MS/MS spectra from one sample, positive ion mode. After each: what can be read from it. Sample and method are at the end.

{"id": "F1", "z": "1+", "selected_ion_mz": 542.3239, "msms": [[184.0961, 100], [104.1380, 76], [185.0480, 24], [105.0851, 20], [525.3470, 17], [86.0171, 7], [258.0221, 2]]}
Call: Ion formula C28H49NO7P+; adduct and structure open. This scan alone may not settle the call. tR 14.2 min.

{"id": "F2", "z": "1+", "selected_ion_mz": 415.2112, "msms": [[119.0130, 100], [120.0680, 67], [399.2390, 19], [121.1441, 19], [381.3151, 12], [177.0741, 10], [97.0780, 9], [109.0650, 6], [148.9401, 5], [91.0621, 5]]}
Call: Ion formula probably C24H31O6+. Some main peaks are unassigned, so the spectrum may be mixed. tR 14.2 min.

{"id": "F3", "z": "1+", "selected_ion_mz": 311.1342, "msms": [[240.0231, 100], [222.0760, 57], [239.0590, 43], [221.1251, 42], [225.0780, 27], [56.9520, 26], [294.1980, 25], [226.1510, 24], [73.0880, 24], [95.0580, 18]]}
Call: Likely siloxane background ion. This scan alone may not settle the call. tR 14.1 min.

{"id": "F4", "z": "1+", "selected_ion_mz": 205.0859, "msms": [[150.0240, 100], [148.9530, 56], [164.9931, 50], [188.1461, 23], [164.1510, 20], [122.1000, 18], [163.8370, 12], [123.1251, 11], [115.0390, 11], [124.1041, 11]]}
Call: Unknown. tR 14.2 min.

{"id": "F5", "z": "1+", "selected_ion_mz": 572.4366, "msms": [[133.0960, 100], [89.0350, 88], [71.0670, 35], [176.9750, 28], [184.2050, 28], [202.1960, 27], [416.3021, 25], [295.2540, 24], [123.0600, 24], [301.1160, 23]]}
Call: No confident match or formula. tR 14.2 min.

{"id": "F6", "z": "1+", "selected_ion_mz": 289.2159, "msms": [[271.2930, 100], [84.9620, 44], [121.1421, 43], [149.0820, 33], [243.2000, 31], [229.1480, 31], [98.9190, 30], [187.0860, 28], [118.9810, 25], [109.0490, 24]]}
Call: Ion formula probably C19H29O2+. This scan alone may not settle the call. Some main peaks are unassigned, so the spectrum may be mixed. tR 14.1 min.

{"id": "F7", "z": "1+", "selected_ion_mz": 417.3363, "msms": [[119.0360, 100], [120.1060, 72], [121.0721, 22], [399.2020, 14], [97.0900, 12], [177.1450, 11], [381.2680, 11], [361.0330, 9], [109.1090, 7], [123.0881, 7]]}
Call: Ion formula C27H45O3+; adduct and structure open. This scan alone may not settle the call. Some main peaks are unassigned, so the spectrum may be mixed. tR 14.2 min.

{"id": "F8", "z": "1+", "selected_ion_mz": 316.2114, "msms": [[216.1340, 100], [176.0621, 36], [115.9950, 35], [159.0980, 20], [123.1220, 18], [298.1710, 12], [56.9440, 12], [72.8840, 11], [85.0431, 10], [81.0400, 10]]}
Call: Ion formula probably C16H30NO5+. This scan alone may not settle the call. tR 14.2 min.

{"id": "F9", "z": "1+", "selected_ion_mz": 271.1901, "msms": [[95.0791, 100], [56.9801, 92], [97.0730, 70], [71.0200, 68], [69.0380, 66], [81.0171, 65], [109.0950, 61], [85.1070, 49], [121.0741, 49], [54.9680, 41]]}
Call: Ion formula probably C15H27O4+. This scan alone may not settle the call. Some main peaks are unassigned, so the spectrum may be mixed. tR 14.2 min.

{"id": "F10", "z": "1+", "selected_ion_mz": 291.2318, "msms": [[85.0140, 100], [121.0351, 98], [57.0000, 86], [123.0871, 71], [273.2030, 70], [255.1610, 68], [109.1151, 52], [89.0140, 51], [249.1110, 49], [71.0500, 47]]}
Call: Ion formula probably C19H31O2+. Some main peaks are unassigned, so the spectrum may be mixed. tR 14.2 min.

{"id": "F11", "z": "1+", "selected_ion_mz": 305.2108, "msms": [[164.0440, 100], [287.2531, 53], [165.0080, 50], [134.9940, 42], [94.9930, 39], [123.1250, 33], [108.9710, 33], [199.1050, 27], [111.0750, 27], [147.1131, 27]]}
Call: No annotation. tR 14.2 min.

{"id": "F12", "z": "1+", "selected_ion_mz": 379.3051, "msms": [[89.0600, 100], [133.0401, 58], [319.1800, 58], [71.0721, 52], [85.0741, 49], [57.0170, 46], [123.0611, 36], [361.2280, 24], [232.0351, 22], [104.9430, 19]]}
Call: Unknown. tR 14.2 min.

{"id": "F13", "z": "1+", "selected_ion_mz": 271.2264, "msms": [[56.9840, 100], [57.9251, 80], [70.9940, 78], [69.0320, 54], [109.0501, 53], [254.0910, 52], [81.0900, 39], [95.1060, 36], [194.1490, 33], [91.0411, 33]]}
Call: No confident match or formula. tR 14.1 min.

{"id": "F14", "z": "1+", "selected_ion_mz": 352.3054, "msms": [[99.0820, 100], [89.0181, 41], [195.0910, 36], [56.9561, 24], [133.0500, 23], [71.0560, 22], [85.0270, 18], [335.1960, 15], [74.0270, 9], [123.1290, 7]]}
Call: Ion formula C18H42NO5+; adduct and structure open. This scan alone may not settle the call. Some main peaks are unassigned, so the spectrum may be mixed. tR 14.2 min.

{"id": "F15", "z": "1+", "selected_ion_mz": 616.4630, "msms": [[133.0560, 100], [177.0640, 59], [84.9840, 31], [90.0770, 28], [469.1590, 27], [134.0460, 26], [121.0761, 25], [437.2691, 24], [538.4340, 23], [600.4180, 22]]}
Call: No confident match or formula. tR 14.2 min.

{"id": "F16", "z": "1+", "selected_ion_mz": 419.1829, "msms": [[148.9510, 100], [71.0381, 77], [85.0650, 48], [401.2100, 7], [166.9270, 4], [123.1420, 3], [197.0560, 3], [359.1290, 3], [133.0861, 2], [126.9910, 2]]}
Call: Ion formula C24H28NaO5+; adduct and structure open. Another ion of the same compound would help confirm this. Some main peaks are unassigned, so the spectrum may be mixed. tR 14.2 min.

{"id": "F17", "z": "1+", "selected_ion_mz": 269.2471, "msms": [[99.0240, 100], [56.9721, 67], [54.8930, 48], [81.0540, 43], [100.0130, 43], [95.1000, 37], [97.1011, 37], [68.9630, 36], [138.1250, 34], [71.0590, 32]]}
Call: Ion formula probably C17H33O2+. This scan alone may not settle the call. Some main peaks are unassigned, so the spectrum may be mixed. tR 14.2 min.

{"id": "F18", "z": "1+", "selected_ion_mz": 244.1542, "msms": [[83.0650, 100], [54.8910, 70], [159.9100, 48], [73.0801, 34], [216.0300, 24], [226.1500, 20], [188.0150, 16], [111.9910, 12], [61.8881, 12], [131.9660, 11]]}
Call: Ion formula probably C12H22NO4+. Some main peaks are unassigned, so the spectrum may be mixed. tR 14.2 min.

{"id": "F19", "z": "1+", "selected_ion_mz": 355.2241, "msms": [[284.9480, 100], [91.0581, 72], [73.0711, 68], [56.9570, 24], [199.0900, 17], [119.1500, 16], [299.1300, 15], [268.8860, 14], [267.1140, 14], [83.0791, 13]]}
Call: Ion formula probably C16H36O6P+. This spectrum alone may not be enough to confirm it. Some main peaks are unassigned, so the spectrum may be mixed. tR 14.2 min.

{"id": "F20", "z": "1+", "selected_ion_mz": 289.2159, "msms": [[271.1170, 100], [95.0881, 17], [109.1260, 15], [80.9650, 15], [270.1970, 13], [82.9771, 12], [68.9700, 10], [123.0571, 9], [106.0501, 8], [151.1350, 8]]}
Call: Ion formula probably C19H29O2+. This scan alone may not settle the call. Some main peaks are unassigned, so the spectrum may be mixed. tR 14.2 min.

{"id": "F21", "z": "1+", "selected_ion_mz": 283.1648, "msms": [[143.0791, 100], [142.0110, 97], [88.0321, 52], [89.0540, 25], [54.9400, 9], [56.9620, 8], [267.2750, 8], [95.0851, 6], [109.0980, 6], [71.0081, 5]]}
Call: Ion formula probably C14H23N2O4+. This scan alone may not settle the call. Some main peaks are unassigned, so the spectrum may be mixed. tR 14.1 min.

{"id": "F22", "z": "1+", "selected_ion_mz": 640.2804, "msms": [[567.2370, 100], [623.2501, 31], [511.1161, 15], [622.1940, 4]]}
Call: Tentative formulas, best first: C40H38N3O5+ (score 0.14, explains 82%). tR 14.2 min.

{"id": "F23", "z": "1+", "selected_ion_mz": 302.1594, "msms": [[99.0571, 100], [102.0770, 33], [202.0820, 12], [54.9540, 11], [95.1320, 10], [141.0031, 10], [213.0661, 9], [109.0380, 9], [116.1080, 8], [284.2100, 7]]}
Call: Ion formula C14H24NO6+; adduct and structure open. This scan alone may not settle the call. tR 14.2 min.

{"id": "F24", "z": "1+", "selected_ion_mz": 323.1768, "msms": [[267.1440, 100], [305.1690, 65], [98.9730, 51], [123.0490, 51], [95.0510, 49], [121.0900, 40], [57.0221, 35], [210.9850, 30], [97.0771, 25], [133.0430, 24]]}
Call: Unassigned. tR 14.1 min.

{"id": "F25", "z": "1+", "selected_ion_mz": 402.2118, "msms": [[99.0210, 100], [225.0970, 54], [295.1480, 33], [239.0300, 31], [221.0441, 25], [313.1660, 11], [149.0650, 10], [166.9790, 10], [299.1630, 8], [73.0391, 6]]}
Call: Likely siloxane background ion. This scan alone may not settle the call. tR 14.2 min.

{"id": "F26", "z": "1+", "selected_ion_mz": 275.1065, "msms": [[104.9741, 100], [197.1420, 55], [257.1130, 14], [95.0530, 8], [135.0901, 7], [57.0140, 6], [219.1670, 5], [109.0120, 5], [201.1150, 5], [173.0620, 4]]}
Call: Ion formula C19H15O2+; adduct and structure open. This scan alone may not settle the call. Some main peaks are unassigned, so the spectrum may be mixed. tR 14.2 min.

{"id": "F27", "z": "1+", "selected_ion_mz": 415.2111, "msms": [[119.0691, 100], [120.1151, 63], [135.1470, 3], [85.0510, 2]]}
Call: Ion formula probably C24H31O6+. This scan alone may not settle the call. tR 14.2 min.
Peaks:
- 119.0691 C5H11O3+
Structure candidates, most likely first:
- Schizandrin, COc1cc2c(c(OC)c1OC)-c1c(cc(OC)c(OC)c1OC)CC(C)(O)C(C)C2 as [M+H-H2O]+, p=0.13
- Dimethyldibenzylidene sorbitol, Cc1ccc(C2OC3COC(c4ccc(C)c(C)c4)OC3C(C(O)CO)O2)cc1C as [M+H]+, p=0.03
- something else, p=0.84

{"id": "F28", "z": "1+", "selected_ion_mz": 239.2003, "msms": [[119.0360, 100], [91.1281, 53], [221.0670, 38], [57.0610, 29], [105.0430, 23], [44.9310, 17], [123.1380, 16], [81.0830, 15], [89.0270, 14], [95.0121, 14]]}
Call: No annotation. tR 14.2 min.

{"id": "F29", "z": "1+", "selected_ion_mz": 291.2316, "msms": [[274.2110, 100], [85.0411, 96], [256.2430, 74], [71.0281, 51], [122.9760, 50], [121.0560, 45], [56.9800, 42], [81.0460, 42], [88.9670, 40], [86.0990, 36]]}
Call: Ion formula probably C19H31O2+. This scan alone may not settle the call. Some main peaks are unassigned, so the spectrum may be mixed. tR 14.2 min.

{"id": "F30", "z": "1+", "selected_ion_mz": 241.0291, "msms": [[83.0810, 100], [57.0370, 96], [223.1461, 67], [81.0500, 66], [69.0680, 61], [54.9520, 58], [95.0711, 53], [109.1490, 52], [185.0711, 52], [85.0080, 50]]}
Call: Unknown. tR 14.2 min.

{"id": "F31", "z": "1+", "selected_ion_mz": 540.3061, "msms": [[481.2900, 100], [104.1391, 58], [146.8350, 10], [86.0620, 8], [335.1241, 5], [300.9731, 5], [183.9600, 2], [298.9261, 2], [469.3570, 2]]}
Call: Ion C26H48NNaO7P+, likely [M+Na]+ of C26H48NO7P; structure open. This scan alone may not settle the call. tR 14.2 min.
Peaks:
- 335.1241 C14H24O7P+

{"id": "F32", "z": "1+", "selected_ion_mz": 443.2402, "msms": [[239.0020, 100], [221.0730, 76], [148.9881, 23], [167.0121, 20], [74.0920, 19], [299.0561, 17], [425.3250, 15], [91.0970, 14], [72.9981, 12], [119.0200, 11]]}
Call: Ion formula probably C24H36NaO6+. This scan alone may not settle the call. Some main peaks are unassigned, so the spectrum may be mixed. tR 14.2 min.

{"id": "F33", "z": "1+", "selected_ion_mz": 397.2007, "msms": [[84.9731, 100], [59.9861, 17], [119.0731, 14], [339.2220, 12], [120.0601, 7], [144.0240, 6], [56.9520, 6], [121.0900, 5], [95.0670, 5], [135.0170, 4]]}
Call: Ion formula C24H29O5+; adduct and structure open. This scan alone may not settle the call. Some main peaks are unassigned, so the spectrum may be mixed. tR 14.1 min.

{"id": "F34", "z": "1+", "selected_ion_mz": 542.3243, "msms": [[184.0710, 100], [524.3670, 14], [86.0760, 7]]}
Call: Ion formula C28H49NO7P+; adduct and structure open. This scan alone may not settle the call. tR 14.2 min.

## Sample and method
Organism or sample type: Homo sapiens
MS platform: Orbitrap Eclipse
Study design: Lipidomics of NIST SRM 1950 reference plasma was used to test a capillary LC/nanoelectrospray method on an Orbitrap Tribrid instrument. MS/MS acquisition in the Orbitrap analyzer was compared with acquisition in the quadrupole linear ion trap (QLT), each in triplicate.
Preparation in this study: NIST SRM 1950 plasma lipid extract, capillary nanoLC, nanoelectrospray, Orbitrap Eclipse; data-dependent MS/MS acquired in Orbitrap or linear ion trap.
Method: MS/MS in quadrupole linear ion trap
Material: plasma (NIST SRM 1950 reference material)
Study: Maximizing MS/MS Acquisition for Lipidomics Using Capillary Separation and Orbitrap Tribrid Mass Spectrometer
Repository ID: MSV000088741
